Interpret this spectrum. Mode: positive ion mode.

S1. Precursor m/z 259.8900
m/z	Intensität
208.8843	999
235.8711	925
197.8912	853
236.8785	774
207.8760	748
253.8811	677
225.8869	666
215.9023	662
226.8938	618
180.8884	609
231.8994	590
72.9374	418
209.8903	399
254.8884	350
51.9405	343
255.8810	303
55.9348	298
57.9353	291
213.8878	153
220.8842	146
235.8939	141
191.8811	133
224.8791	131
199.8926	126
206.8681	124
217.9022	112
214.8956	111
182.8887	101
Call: Reads as inorganic or metal-containing ion. RT = 715 s

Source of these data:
Organism or sample type: Mus musculus
Mass spectrometer: Q Exactive
This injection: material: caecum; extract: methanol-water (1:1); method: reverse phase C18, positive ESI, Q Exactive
Dataset: ABX 3D Mouse Plates 1-16
